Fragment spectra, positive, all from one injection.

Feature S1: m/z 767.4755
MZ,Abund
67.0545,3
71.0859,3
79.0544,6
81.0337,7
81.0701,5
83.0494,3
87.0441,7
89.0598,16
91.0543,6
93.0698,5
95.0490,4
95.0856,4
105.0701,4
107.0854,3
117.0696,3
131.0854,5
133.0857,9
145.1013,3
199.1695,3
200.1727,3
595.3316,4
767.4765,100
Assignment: C36H72NaO15+; most likely C36H72O15 as [M+Na]+. No structure assigned. This scan alone may not settle the call. It comes off at 6.0 min.
Fragment ions: 767.4765 C36H72NaO15+ precursor; 595.3316 C26H52NaO13+; 199.1695 C12H23O2+; 145.1013 C11H13+; 131.0854 C10H11+; 117.0696 C9H9+; 107.0854 C8H11+; 105.0701 C8H9+; 95.0856 C7H11+; 95.0490 C6H7O+; 93.0698 C7H9+; 91.0543 C7H7+; 89.0598 C4H9O2+; 87.0441 C4H7O2+; 83.0494 C5H7O+; 81.0701 C6H9+; 81.0337 C5H5O+; 79.0544 C6H7+; 71.0859 C5H11+; 67.0545 C5H7+
Chance of each structure for C36H72O15 [M+Na]+: CCCCCCCCCC(=O)OCCOCCOCCOCCOCCOCCOCCOCCOCCOCCOCCOCCOCCO: 0.38; other: 0.62

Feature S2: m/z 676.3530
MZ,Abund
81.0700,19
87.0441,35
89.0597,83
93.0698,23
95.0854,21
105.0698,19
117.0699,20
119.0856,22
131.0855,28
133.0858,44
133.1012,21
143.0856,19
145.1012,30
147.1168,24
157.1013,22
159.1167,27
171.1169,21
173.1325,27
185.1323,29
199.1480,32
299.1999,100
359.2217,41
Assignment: Fragments with one fitting formula: 173.1325 C13H17+, 171.1169 C13H15+, 159.1167 C12H15+, 157.1013 C12H13+, 147.1168 C11H15+, 145.1012 C11H13+, 143.0856 C11H11+, 131.0855 C10H11+, 119.0856 C9H11+, 117.0699 C9H9+, 105.0698 C8H9+, 95.0854 C7H11+, 93.0698 C7H9+, 89.0597 C4H9O2+, 87.0441 C4H7O2+, 81.0700 C6H9+. Often a marker: 89.0597 (polyethylene glycol unit); isomers are possible. Formula candidates: C32H54NO14+ 0.48. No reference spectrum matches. It comes off at 6.0 min.

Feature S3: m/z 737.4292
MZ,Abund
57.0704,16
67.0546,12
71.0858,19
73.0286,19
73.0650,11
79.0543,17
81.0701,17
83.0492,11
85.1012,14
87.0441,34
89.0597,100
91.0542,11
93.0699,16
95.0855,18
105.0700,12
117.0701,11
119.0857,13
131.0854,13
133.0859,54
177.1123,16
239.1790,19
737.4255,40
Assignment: [M+Na]+ of C34H66O15; best candidate, uncertain: CCCCCCCCCC(=O)OCCOCCOCCOCCOCCOCCOCCOCCOCCOCCOCCOCC(=O)O. This ion alone may not settle the call. It comes off at 6.0 min.
Fragment ions: 737.4255 C34H66NaO15+ precursor; 239.1790 C18H23+; 177.1123 C8H17O4+; 131.0854 C10H11+; 119.0857 C9H11+; 117.0701 C9H9+; 105.0700 C8H9+; 95.0855 C7H11+; 93.0699 C7H9+; 91.0542 C7H7+; 89.0597 C4H9O2+; 87.0441 C4H7O2+; 85.1012 C6H13+; 83.0492 C5H7O+; 81.0701 C6H9+; 79.0543 C6H7+; 73.0650 C4H9O+; 73.0286 C3H5O2+; 71.0858 C5H11+; 67.0546 C5H7+; 57.0704 C4H9+

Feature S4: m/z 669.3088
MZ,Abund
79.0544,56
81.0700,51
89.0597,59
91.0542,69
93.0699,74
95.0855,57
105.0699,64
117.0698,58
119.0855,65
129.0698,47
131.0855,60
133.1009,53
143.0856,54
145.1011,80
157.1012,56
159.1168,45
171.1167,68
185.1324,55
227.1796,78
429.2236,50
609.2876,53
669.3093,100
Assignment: Precursor loses C2H4O2 to 609.2876. Fragments with one fitting formula: 171.1167 C13H15+, 159.1168 C12H15+, 157.1012 C12H13+, 145.1011 C11H13+, 143.0856 C11H11+, 131.0855 C10H11+, 129.0698 C10H9+, 119.0855 C9H11+, 117.0698 C9H9+, 105.0699 C8H9+, 95.0855 C7H11+, 93.0699 C7H9+, 91.0542 C7H7+, 89.0597 C4H9O2+, 81.0700 C6H9+, 79.0544 C6H7+. Often a marker: 91.0542 (benzyl or tropylium), 89.0597 (polyethylene glycol unit); isomers are possible. Formula: undetermined. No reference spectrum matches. It comes off at 6.0 min.

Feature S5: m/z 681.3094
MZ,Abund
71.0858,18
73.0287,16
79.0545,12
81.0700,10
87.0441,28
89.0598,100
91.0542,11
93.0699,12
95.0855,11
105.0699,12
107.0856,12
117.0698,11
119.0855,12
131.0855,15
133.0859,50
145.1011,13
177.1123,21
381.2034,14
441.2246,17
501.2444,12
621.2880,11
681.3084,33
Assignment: Precursor loses C2H4O2 to 621.2880, C6H12O6 to 501.2444. Fragments with one fitting formula: 145.1011 C11H13+, 131.0855 C10H11+, 119.0855 C9H11+, 117.0698 C9H9+, 107.0856 C8H11+, 105.0699 C8H9+, 95.0855 C7H11+, 93.0699 C7H9+, 91.0542 C7H7+, 89.0598 C4H9O2+, 87.0441 C4H7O2+, 81.0700 C6H9+, 79.0545 C6H7+, 73.0287 C3H5O2+, 71.0858 C5H11+. Often a marker: 89.0598 (polyethylene glycol unit); isomers are possible. Formula candidates: C32H50NaO14+ 0.19. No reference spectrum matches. It comes off at 6.0 min.

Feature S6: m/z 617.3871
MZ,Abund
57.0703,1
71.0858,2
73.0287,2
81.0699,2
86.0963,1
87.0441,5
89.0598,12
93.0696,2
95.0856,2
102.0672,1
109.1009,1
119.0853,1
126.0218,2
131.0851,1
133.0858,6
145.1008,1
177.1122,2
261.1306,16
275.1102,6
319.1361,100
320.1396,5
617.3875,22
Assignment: Fragments with one fitting formula: 89.0598 C4H9O2+. Formula candidates: C36H57O6S+ 0.17. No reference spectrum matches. It comes off at 5.9 min.

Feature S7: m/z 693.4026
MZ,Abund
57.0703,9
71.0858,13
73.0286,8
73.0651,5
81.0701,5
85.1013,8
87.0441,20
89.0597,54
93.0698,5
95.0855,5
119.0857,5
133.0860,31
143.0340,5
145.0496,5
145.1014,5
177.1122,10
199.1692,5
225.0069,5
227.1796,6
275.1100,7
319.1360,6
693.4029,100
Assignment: Best ion formula, uncertain: C32H62NaO14+. It comes off at 6.0 min.
Fragment ions: 693.4029 C32H62NaO14+ precursor; 319.1360 C12H24NaO8+; 275.1100 C10H20NaO7+; 227.1796 C17H23+; 199.1692 C12H23O2+; 177.1122 C8H17O4+; 145.1014 C11H13+; 145.0496 C6H9O4+; 143.0340 C6H7O4+; 119.0857 C9H11+; 95.0855 C7H11+; 93.0698 C7H9+; 89.0597 C4H9O2+; 87.0441 C4H7O2+; 85.1013 C6H13+; 81.0701 C6H9+; 73.0651 C4H9O+; 73.0286 C3H5O2+; 71.0858 C5H11+; 57.0703 C4H9+
Chance of each structure for C32H62O14 [M+Na]+: CCCCCCCCCC(=O)OCCOCCOCCOCCOCCOCCOCCOCCOCCOCCOCC(=O)O: 0.38; other: 0.62

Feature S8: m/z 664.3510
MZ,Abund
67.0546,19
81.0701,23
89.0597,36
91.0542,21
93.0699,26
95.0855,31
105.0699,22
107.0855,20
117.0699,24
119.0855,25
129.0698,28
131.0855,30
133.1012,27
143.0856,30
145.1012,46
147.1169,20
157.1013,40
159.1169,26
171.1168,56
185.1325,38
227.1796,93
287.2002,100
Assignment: Fragments with one fitting formula: 171.1168 C13H15+, 159.1169 C12H15+, 157.1013 C12H13+, 147.1169 C11H15+, 145.1012 C11H13+, 143.0856 C11H11+, 131.0855 C10H11+, 129.0698 C10H9+, 119.0855 C9H11+, 117.0699 C9H9+, 107.0855 C8H11+, 105.0699 C8H9+, 95.0855 C7H11+, 93.0699 C7H9+, 91.0542 C7H7+, 89.0597 C4H9O2+, 81.0701 C6H9+, 67.0546 C5H7+. Often a marker: 91.0542 (benzyl or tropylium), 89.0597 (polyethylene glycol unit); isomers are possible. Formula candidates: C31H54NO14+ 0.26. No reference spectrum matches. It comes off at 6.0 min.

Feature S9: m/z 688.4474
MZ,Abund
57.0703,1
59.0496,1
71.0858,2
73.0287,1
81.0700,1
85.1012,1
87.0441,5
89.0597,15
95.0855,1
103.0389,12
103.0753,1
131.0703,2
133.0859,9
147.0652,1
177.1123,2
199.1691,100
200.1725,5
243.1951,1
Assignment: [M+NH4]+ of C32H62O14; best candidate, uncertain: CCCCCCCCCC(=O)OCCOCCOCCOCCOCCOCCOCCOCCOCCOCCOCC(=O)O. It comes off at 6.0 min.
Fragment ions: 199.1691 C12H23O2+; 103.0389 C4H7O3+; 89.0597 C4H9O2+; 87.0441 C4H7O2+
Chance of each structure for C32H62O14 [M+NH4]+: CCCCCCCCCC(=O)OCCOCCOCCOCCOCCOCCOCCOCCOCCOCCOCC(=O)O: 0.50; CCCCCCCCCC(=O)OCCOC(=O)COCCOCCOCCOCCOCCOCCOCCOCCOCCO (in silico): 0.05; other: 0.45

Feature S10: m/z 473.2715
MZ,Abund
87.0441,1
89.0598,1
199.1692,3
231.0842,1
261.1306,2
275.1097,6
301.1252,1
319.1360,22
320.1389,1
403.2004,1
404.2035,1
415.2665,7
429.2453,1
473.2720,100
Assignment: [M+Na]+ of C22H42O9; best candidate, uncertain: CCCCCCCCCC(=O)OCCOCCOCCOCCOCCOCC(=O)O. It comes off at 6.0 min.
Fragment ions: 473.2720 C22H42NaO9+ precursor; 319.1360 C12H24NaO8+; 275.1097 C10H20NaO7+; 261.1306 C10H22NaO6+; 199.1692 C12H23O2+
Chance of each structure for C22H42O9 [M+Na]+: CCCCCCCCCC(=O)OCCOCCOCCOCCOCCOCC(=O)O: 0.70; other: 0.30

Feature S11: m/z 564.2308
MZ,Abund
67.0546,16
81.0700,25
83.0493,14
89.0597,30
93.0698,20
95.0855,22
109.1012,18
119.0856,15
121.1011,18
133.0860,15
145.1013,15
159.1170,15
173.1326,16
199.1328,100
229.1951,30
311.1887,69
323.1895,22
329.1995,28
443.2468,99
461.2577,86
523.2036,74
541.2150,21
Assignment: Fragments with one fitting formula: 173.1326 C13H17+, 159.1170 C12H15+, 145.1013 C11H13+, 121.1011 C9H13+, 119.0856 C9H11+, 109.1012 C8H13+, 95.0855 C7H11+, 93.0698 C7H9+, 89.0597 C4H9O2+, 83.0493 C5H7O+, 81.0700 C6H9+, 67.0546 C5H7+. Often a marker: 89.0597 (polyethylene glycol unit); isomers are possible. Formula: undetermined. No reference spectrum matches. It comes off at 5.8 min.

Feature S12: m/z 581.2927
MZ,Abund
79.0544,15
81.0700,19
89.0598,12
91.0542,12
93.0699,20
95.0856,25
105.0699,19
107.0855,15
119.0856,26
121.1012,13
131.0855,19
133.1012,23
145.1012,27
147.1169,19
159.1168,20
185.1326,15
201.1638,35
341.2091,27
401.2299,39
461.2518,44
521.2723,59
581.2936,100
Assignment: C28H46NaO11+; most likely C28H46O11 as [M+Na]+. No structure assigned. This ion alone may not settle the call. It comes off at 5.9 min.
Fragment ions: 581.2936 C28H46NaO11+ precursor; 521.2723 C26H42NaO9+ (C2H4O2 lost); 401.2299 C22H34NaO5+; 341.2091 C20H30NaO3+; 201.1638 C15H21+; 185.1326 C14H17+; 159.1168 C12H15+; 147.1169 C11H15+; 145.1012 C11H13+; 131.0855 C10H11+; 121.1012 C9H13+; 119.0856 C9H11+; 107.0855 C8H11+; 105.0699 C8H9+; 95.0856 C7H11+; 93.0699 C7H9+; 91.0542 C7H7+; 89.0598 C4H9O2+; 81.0700 C6H9+; 79.0544 C6H7+

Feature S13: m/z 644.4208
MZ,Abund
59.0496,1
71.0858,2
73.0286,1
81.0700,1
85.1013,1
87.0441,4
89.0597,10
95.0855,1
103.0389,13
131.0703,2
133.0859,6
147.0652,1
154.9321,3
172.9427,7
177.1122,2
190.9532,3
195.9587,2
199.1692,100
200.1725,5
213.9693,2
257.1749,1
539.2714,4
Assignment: Likely CCCCCCCCCC(=O)OCCOCCOCCOCCOCCOCCOCCOCCOCCOCC(=O)O (C30H58O13, [M+NH4]+). Likely class: Carboxylic acids and derivatives. It comes off at 6.0 min.
Fragment ions: 199.1692 C12H23O2+ from *CCOC(=O)CCCCCCCCC; 103.0389 C4H7O3+ from *CCOCC(=O)O; 89.0597 C4H9O2+; 87.0441 C4H7O2+
Chance of each structure for C30H58O13 [M+NH4]+: CCCCCCCCCC(=O)OCCOCCOCCOCCOCCOCCOCCOCCOCCOCC(=O)O: 0.78; other: 0.22

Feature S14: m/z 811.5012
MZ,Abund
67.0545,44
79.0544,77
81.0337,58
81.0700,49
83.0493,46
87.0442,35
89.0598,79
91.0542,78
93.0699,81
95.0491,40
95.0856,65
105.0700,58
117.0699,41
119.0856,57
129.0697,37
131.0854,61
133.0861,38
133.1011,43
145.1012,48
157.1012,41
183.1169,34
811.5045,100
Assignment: [M+Na]+ of C38H76O16; best candidate, uncertain: CCCCCCCCCC(=O)OCCOCCOCCOCCOCCOCCOCCOCCOCCOCCOCCOCCOCCOCCO. Likely class: Fatty Acyls. This ion alone may not settle the call. It comes off at 6.0 min.
Fragment ions: 811.5045 C38H76NaO16+ precursor; 183.1169 C14H15+; 157.1012 C12H13+; 145.1012 C11H13+; 131.0854 C10H11+; 129.0697 C10H9+; 119.0856 C9H11+; 117.0699 C9H9+; 105.0700 C8H9+; 95.0856 C7H11+; 95.0491 C6H7O+; 93.0699 C7H9+; 91.0542 C7H7+; 89.0598 C4H9O2+; 87.0442 C4H7O2+; 83.0493 C5H7O+; 81.0700 C6H9+; 81.0337 C5H5O+; 79.0544 C6H7+; 67.0545 C5H7+

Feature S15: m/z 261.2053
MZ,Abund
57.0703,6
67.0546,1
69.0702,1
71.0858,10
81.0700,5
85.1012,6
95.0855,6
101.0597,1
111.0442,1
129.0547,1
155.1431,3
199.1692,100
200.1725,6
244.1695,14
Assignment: Likely 2-(2-hydroxyethoxy)ethyl decanoate, CCCCCCCCCC(=O)OCCOCCO (C14H28O4, [M+H]+). Likely class: Fatty Acyls. It comes off at 5.9 min.
Fragment ions: 199.1692 C12H23O2+ from *CCOC(=O)CCCCCCCCC; 95.0855 C7H11+; 85.1012 C6H13+ from *CCCCCC; 81.0700 C6H9+; 71.0858 C5H11+ from *CCCCC; 57.0703 C4H9+ from *CCCC
Chance of each structure for C14H28O4 [M+H]+: 2-(2-hydroxyethoxy)ethyl decanoate, CCCCCCCCCC(=O)OCCOCCO: 0.71; other: 0.29

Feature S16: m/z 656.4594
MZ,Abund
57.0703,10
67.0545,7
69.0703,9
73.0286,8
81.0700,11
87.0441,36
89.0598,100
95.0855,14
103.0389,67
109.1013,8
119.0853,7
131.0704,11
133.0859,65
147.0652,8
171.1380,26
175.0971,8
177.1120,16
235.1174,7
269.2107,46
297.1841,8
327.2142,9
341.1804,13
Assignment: Best ion formula, uncertain: C32H66NO12+. This scan alone may not settle the call. It comes off at 5.9 min.
Fragment ions: 341.1804 C14H29O9+; 297.1841 C20H25O2+; 269.2107 C16H29O3+; 235.1174 C10H19O6+; 177.1120 C8H17O4+; 175.0971 C8H15O4+; 171.1380 C10H19O2+; 147.0652 C6H11O4+; 131.0704 C6H11O3+; 119.0853 C9H11+; 109.1013 C8H13+; 103.0389 C4H7O3+; 95.0855 C7H11+; 89.0598 C4H9O2+; 87.0441 C4H7O2+; 81.0700 C6H9+; 73.0286 C3H5O2+; 69.0703 C5H9+; 67.0545 C5H7+; 57.0703 C4H9+

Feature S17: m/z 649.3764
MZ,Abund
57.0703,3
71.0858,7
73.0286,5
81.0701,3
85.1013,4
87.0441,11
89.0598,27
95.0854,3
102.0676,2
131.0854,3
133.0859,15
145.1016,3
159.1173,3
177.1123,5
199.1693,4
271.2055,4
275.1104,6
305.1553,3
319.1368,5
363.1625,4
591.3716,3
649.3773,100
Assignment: [M+Na]+ of C30H58O13; best candidate, uncertain: CCCCCCCCCC(=O)OCCOCCOCCOCCOCCOCCOCCOCCOCCOCC(=O)O. This scan alone may not settle the call. It comes off at 6.0 min.
Fragment ions: 649.3773 C30H58NaO13+ precursor; 363.1625 C14H28NaO9+; 275.1104 C10H20NaO7+; 271.2055 C19H27O+; 199.1693 C12H23O2+; 177.1123 C8H17O4+; 159.1173 C12H15+; 145.1016 C11H13+; 131.0854 C10H11+; 95.0854 C7H11+; 89.0598 C4H9O2+; 87.0441 C4H7O2+; 85.1013 C6H13+; 81.0701 C6H9+; 73.0286 C3H5O2+; 71.0858 C5H11+; 57.0703 C4H9+
Chance of each structure for C30H58O13 [M+Na]+: CCCCCCCCCC(=O)OCCOCCOCCOCCOCCOCCOCCOCCOCCOCC(=O)O: 0.60; other: 0.40

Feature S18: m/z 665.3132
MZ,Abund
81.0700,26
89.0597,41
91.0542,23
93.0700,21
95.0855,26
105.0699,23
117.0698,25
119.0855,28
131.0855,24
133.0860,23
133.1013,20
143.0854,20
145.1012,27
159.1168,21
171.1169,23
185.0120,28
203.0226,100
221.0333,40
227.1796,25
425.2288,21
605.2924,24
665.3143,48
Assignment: C32H50NaO13+; most likely C32H50O13 as [M+Na]+. No structure assigned. This ion alone may not settle the call. It comes off at 5.9 min.
Fragment ions: 665.3143 C32H50NaO13+ precursor; 605.2924 C30H46NaO11+ (C2H4O2 lost); 425.2288 C24H34NaO5+; 227.1796 C17H23+; 171.1169 C13H15+; 159.1168 C12H15+; 145.1012 C11H13+; 143.0854 C11H11+; 131.0855 C10H11+; 119.0855 C9H11+; 117.0698 C9H9+; 105.0699 C8H9+; 95.0855 C7H11+; 93.0700 C7H9+; 91.0542 C7H7+; 89.0597 C4H9O2+; 81.0700 C6H9+

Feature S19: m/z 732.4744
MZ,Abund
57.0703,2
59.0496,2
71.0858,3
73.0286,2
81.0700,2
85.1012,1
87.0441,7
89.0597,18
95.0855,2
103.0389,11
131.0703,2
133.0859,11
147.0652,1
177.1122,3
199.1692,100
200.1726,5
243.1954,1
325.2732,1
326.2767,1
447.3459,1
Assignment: [M+NH4]+ of C34H66O15; best candidate, uncertain: CCCCCCCCCC(=O)OCCOCCOCCOCCOCCOCCOCCOCCOCCOCCOCCOCC(=O)O. Likely class: Carboxylic acids and derivatives. It comes off at 6.0 min.
Fragment ions: 199.1692 C12H23O2+; 103.0389 C4H7O3+; 89.0597 C4H9O2+; 87.0441 C4H7O2+
Chance of each structure for C34H66O15 [M+NH4]+: CCCCCCCCCC(=O)OCCOCCOCCOCCOCCOCCOCCOCCOCCOCCOCCOCC(=O)O: 0.56; CCCCCCCCCC(=O)OCCOC(=O)COCCOCCOCCOCCOCCOCCOCCOCCOCCOCCO (in silico): 0.05; other: 0.39

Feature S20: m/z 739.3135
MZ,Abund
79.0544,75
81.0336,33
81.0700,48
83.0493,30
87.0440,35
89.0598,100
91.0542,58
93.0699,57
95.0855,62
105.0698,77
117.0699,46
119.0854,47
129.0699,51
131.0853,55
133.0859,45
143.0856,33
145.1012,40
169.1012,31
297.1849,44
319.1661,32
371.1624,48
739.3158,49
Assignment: Fragments with one fitting formula: 169.1012 C13H13+, 145.1012 C11H13+, 143.0856 C11H11+, 131.0853 C10H11+, 129.0699 C10H9+, 119.0854 C9H11+, 117.0699 C9H9+, 105.0698 C8H9+, 95.0855 C7H11+, 93.0699 C7H9+, 91.0542 C7H7+, 89.0598 C4H9O2+, 87.0440 C4H7O2+, 81.0700 C6H9+, 79.0544 C6H7+. Often a marker: 91.0542 (benzyl or tropylium), 89.0598 (polyethylene glycol unit); isomers are possible. Formula candidates: C29H56O19P+ 0.42; C31H51N2O18+ 0.42; C34H52NaO16+ 0.09. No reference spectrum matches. It comes off at 5.9 min.

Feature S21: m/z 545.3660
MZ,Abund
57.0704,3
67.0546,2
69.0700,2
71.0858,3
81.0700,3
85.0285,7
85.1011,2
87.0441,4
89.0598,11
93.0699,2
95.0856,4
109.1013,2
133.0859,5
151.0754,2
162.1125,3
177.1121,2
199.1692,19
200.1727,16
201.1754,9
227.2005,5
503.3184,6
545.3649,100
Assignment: Best ion formula, uncertain: C27H54NaO9+. This ion alone may not settle the call. It comes off at 5.9 min.
Fragment ions: 545.3649 C27H54NaO9+ precursor; 503.3184 C24H48NaO9+ (C3H6 lost); 227.2005 C14H27O2+; 199.1692 C12H23O2+; 177.1121 C8H17O4+; 151.0754 C9H11O2+; 109.1013 C8H13+; 95.0856 C7H11+; 93.0699 C7H9+; 89.0598 C4H9O2+; 87.0441 C4H7O2+; 85.1011 C6H13+; 85.0285 C4H5O2+; 81.0700 C6H9+; 71.0858 C5H11+; 69.0700 C5H9+; 67.0546 C5H7+; 57.0704 C4H9+

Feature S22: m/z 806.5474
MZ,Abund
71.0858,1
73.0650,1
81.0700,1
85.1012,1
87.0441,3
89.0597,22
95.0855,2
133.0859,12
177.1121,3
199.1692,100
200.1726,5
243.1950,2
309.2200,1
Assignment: Likely CCCCCCCCCC(=O)OCCOCCOCCOCCOCCOCCOCCOCCOCCOCCOCCOCCOCCOCCO (C38H76O16, [M+NH4]+). Likely class: Fatty Acyls. It comes off at 6.0 min.
Fragment ions: 199.1692 C12H23O2+ from *CCOC(=O)CCCCCCCCC; 89.0597 C4H9O2+ from *CCOCCO
Chance of each structure for C38H76O16 [M+NH4]+: CCCCCCCCCC(=O)OCCOCCOCCOCCOCCOCCOCCOCCOCCOCCOCCOCCOCCOCCO: 0.73; other: 0.27

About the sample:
Source: Homo sapiens
Acquired on: Q Exactive
Study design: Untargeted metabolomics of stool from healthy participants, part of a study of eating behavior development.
Clinical group: healthy
Method: C18 RP-UHPLC, Q Exactive, positive mode
Extract: ethanol-water (9:1)
Material: stool
Title: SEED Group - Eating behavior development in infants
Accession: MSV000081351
